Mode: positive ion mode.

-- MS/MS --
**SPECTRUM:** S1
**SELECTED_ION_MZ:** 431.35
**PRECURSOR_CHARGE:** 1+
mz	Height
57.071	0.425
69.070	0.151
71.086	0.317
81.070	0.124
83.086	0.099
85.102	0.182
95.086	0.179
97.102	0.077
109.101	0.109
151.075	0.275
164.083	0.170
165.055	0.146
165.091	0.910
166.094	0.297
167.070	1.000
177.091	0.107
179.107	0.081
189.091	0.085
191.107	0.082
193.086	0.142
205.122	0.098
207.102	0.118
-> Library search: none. Formula: undetermined. Fragments with one fitting formula: 109.101 C8H13+, 97.102 C7H13+, 95.086 C7H11+, 85.102 C6H13+, 83.086 C6H11+, 81.070 C6H9+, 71.086 C5H11+, 69.070 C5H9+, 57.071 C4H9+. RT 9.2 min.

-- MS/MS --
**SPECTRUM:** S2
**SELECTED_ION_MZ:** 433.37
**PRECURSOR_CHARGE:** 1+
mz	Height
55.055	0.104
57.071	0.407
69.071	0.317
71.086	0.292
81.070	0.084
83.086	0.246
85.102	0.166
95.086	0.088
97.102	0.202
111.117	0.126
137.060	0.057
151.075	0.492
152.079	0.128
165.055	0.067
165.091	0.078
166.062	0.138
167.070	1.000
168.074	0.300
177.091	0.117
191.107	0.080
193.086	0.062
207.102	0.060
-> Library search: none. Formula: undetermined. Fragments with one fitting formula: 111.117 C8H15+, 97.102 C7H13+, 95.086 C7H11+, 85.102 C6H13+, 83.086 C6H11+, 81.070 C6H9+, 71.086 C5H11+, 69.071 C5H9+. RT 9.3 min.

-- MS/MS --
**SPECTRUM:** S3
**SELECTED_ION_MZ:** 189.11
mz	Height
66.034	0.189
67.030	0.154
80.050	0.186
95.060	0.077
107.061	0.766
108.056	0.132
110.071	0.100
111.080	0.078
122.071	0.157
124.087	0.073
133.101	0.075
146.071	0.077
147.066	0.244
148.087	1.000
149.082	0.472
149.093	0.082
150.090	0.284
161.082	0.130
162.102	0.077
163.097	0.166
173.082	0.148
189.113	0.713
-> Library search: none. Formula: undetermined. Fragments with one fitting formula: 124.087 C6H10N3+, 122.071 C6H8N3+, 110.071 C5H8N3+, 108.056 C5H6N3+, 107.061 C6H7N2+, 95.060 C5H7N2+, 80.050 C5H6N+, 67.030 C3H3N2+, 66.034 C4H4N+. RT 9.2 min.

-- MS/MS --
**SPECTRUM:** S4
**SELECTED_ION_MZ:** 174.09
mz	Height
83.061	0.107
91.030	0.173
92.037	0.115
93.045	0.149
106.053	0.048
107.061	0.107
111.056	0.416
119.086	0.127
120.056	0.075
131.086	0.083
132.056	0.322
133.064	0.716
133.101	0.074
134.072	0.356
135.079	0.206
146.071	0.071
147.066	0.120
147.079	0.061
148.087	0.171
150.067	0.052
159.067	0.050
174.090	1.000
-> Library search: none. Formula: undetermined. Fragments with one fitting formula: 159.067 C8H7N4+, 147.066 C7H7N4+, 146.071 C8H8N3+, 134.072 C7H8N3+, 132.056 C7H6N3+, 131.086 C10H11+, 120.056 C6H6N3+, 119.086 C9H11+, 107.061 C6H7N2+. RT 9.1 min.

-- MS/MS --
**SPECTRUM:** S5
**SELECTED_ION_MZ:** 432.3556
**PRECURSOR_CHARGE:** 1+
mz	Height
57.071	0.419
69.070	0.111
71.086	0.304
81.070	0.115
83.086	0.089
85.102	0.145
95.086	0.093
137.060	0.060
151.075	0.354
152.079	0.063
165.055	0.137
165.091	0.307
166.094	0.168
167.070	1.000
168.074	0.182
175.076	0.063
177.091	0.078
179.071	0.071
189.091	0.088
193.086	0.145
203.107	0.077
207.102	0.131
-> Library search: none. Formula: undetermined. Fragments with one fitting formula: 95.086 C7H11+, 85.102 C6H13+, 83.086 C6H11+, 81.070 C6H9+, 71.086 C5H11+, 69.070 C5H9+. RT 9.2 min.

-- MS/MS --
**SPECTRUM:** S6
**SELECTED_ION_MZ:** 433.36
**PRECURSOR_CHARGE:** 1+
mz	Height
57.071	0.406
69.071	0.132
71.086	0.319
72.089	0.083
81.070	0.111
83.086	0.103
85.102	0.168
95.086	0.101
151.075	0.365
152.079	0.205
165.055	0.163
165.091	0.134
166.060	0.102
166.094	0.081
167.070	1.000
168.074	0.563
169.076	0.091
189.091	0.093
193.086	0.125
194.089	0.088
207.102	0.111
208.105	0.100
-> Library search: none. Formula: undetermined. Fragments with one fitting formula: 95.086 C7H11+, 85.102 C6H13+, 83.086 C6H11+, 81.070 C6H9+, 71.086 C5H11+, 69.071 C5H9+. RT 9.1 min.

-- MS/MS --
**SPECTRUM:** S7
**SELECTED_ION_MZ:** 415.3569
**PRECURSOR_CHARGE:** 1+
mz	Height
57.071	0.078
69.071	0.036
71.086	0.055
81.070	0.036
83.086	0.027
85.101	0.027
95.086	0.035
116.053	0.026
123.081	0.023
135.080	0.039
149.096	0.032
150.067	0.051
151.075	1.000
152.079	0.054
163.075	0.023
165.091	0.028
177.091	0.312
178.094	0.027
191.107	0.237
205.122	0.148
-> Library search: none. Formula: undetermined. Fragments with one fitting formula: 71.086 C5H11+. RT 9.3 min.

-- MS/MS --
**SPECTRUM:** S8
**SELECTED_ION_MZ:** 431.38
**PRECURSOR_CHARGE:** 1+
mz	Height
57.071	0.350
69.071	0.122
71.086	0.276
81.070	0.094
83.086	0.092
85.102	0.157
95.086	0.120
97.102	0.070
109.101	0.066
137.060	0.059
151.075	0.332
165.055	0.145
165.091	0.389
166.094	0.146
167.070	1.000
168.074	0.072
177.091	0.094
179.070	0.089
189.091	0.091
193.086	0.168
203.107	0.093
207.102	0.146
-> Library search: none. Formula: undetermined. Fragments with one fitting formula: 109.101 C8H13+, 97.102 C7H13+, 95.086 C7H11+, 85.102 C6H13+, 83.086 C6H11+, 81.070 C6H9+, 71.086 C5H11+, 69.071 C5H9+. RT 9.1 min.

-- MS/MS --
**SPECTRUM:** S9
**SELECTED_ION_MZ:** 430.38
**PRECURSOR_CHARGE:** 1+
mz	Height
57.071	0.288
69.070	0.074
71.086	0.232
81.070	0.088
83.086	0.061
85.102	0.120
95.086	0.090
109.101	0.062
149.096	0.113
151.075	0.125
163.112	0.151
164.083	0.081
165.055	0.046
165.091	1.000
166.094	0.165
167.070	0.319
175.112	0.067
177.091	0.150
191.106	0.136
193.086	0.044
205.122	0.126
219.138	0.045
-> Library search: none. Formula: undetermined. Fragments with one fitting formula: 163.112 C11H15O+, 149.096 C10H13O+, 109.101 C8H13+, 95.086 C7H11+, 85.102 C6H13+, 83.086 C6H11+, 81.070 C6H9+, 71.086 C5H11+, 69.070 C5H9+. RT 9.2 min.

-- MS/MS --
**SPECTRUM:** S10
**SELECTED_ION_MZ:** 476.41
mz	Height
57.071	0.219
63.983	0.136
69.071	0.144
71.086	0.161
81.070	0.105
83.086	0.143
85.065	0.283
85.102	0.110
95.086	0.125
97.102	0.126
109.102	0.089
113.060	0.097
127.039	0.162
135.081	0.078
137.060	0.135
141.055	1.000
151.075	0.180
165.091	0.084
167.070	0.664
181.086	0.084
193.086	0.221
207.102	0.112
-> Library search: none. Formula: undetermined. Fragments with one fitting formula: 141.055 C7H9O3+, 135.081 C9H11O+, 127.039 C6H7O3+, 113.060 C6H9O2+, 109.102 C8H13+, 97.102 C7H13+, 95.086 C7H11+, 85.102 C6H13+, 85.065 C5H9O+, 83.086 C6H11+, 81.070 C6H9+, 71.086 C5H11+, 69.071 C5H9+. RT 9.1 min.

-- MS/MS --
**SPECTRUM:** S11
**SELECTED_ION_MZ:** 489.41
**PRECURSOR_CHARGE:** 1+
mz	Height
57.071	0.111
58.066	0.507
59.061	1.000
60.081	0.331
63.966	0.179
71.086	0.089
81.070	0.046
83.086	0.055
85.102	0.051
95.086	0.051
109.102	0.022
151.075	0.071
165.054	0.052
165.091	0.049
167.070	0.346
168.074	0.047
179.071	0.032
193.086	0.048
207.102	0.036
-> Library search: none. Formula: undetermined. Fragments with one fitting formula: 95.086 C7H11+, 85.102 C6H13+, 83.086 C6H11+, 71.086 C5H11+. RT 9.1 min.

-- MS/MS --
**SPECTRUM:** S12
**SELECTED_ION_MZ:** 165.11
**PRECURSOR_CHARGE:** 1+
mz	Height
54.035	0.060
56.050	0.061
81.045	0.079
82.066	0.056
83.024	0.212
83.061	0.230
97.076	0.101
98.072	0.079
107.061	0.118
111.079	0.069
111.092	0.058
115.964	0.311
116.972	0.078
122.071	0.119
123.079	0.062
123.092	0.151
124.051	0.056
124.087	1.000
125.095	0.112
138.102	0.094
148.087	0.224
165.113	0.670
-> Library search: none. Formula: undetermined. Fragments with one fitting formula: 111.092 C6H11N2+, 98.072 C4H8N3+, 97.076 C5H9N2+, 83.061 C4H7N2+, 82.066 C5H8N+, 54.035 C3H4N+. RT 9.1 min.

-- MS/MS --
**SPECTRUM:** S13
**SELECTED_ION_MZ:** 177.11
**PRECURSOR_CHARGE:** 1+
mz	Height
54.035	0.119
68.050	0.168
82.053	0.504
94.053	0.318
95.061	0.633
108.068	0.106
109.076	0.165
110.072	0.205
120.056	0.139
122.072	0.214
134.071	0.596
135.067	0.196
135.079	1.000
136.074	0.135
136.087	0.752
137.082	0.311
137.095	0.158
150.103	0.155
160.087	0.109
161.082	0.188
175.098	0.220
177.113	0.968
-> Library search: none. Formula: undetermined. Fragments with one fitting formula: 110.072 C5H8N3+, 109.076 C6H9N2+, 95.061 C5H7N2+, 68.050 C4H6N+. Often a marker: 110.072 (histidine immonium); isomers are possible. RT 9.2 min.

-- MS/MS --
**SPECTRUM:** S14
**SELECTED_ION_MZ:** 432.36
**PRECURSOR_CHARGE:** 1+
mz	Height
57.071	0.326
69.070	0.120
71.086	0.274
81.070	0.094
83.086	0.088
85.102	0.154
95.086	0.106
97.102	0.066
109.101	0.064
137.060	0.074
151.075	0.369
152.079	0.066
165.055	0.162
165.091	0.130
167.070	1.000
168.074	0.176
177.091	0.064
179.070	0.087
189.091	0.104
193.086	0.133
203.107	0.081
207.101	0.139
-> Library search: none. Formula: undetermined. Fragments with one fitting formula: 109.101 C8H13+, 97.102 C7H13+, 95.086 C7H11+, 85.102 C6H13+, 83.086 C6H11+, 81.070 C6H9+, 71.086 C5H11+, 69.070 C5H9+. RT 9.1 min.

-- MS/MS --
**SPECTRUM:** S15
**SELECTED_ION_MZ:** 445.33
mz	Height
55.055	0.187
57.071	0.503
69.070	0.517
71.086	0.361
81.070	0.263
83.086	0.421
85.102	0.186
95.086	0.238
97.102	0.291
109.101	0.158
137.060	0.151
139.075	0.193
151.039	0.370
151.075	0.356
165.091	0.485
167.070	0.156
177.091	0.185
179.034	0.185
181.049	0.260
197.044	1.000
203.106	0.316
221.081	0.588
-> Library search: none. Formula: undetermined. Fragments with one fitting formula: 109.101 C8H13+, 97.102 C7H13+, 95.086 C7H11+, 85.102 C6H13+, 83.086 C6H11+, 81.070 C6H9+, 71.086 C5H11+, 69.070 C5H9+, 57.071 C4H9+, 55.055 C4H7+. RT 9.2 min.

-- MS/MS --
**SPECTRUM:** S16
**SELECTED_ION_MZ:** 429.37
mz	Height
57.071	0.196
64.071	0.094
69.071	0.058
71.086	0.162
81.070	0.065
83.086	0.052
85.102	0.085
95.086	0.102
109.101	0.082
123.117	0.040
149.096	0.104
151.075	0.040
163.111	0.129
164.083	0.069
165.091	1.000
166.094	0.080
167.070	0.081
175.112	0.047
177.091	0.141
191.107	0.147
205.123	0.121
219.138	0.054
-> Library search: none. Formula: undetermined. Fragments with one fitting formula: 149.096 C10H13O+, 109.101 C8H13+, 95.086 C7H11+, 85.102 C6H13+, 83.086 C6H11+, 81.070 C6H9+, 71.086 C5H11+, 69.071 C5H9+. RT 9.1 min.

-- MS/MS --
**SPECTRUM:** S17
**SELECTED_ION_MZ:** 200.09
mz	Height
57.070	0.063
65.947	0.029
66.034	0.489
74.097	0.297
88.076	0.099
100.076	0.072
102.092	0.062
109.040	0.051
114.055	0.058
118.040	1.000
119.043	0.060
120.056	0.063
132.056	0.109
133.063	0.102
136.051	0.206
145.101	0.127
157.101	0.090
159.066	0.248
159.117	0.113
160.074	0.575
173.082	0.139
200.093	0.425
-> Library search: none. Formula: undetermined. Fragments with one fitting formula: 132.056 C7H6N3+, 120.056 C6H6N3+, 118.040 C6H4N3+, 114.055 C5H8NO2+, 102.092 C5H12NO+, 100.076 C5H10NO+, 88.076 C4H10NO+, 74.097 C4H12N+, 57.070 C4H9+. RT 9.3 min.

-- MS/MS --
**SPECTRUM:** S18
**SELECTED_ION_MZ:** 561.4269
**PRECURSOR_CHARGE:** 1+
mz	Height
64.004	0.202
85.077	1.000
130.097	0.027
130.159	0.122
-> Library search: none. Formula: undetermined. Fragments with one fitting formula: 130.159 C8H20N+, 85.077 C4H9N2+. RT 9.1 min.

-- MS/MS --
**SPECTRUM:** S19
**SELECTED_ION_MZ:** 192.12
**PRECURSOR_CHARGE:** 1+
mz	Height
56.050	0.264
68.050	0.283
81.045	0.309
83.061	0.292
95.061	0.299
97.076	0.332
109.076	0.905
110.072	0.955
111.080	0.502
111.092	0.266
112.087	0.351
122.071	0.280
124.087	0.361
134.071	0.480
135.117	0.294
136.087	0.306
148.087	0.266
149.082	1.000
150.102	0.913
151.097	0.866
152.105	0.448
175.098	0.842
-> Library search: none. Formula: undetermined. RT 9.2 min.

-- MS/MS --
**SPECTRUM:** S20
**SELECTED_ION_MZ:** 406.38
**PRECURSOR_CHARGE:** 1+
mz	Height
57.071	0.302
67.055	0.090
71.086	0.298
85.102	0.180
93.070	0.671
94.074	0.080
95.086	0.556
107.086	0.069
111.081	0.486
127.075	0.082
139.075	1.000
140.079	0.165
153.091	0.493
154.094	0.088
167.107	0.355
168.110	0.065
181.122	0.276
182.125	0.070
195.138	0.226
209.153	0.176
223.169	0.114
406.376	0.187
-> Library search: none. Formula: undetermined. Fragments with one fitting formula: 127.075 C7H11O2+, 111.081 C7H11O+, 107.086 C8H11+, 95.086 C7H11+, 93.070 C7H9+, 85.102 C6H13+, 71.086 C5H11+, 67.055 C5H7+, 57.071 C4H9+. RT 9.2 min.

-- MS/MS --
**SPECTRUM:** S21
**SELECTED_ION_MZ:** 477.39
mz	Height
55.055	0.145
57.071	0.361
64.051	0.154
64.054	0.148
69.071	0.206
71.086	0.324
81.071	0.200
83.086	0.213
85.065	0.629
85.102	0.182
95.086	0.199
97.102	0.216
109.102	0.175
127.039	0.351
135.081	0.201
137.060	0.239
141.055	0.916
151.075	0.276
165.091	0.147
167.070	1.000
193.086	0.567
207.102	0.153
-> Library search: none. Formula: undetermined. Fragments with one fitting formula: 141.055 C7H9O3+, 137.060 C8H9O2+, 135.081 C9H11O+, 127.039 C6H7O3+, 109.102 C8H13+, 97.102 C7H13+, 95.086 C7H11+, 85.102 C6H13+, 85.065 C5H9O+, 83.086 C6H11+, 81.071 C6H9+, 71.086 C5H11+, 69.071 C5H9+. RT 9.1 min.

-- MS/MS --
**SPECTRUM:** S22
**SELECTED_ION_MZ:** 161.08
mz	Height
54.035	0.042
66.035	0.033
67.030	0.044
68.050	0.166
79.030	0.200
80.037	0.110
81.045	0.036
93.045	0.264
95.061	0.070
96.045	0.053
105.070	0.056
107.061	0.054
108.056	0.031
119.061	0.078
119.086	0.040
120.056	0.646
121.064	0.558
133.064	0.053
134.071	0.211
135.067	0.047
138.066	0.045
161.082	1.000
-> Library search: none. Formula: undetermined. Fragments with one fitting formula: 107.061 C6H7N2+, 96.045 C5H6NO+, 95.061 C5H7N2+, 93.045 C5H5N2+, 81.045 C4H5N2+, 79.030 C4H3N2+, 68.050 C4H6N+, 67.030 C3H3N2+, 66.035 C4H4N+. RT 9.3 min.

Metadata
Organism or sample type: Euphorbiaceae
Acquired on: Q-Exactive Plus
Preparation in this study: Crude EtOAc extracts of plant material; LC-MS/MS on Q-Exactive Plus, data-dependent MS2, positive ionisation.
Extract: ethyl acetate
Setting: New Caledonia
Material: plant crude extract
Method: Q-Exactive Plus, ddMS2, positive mode
Title: New Caledonian Euphorbiaceae part2
Accession: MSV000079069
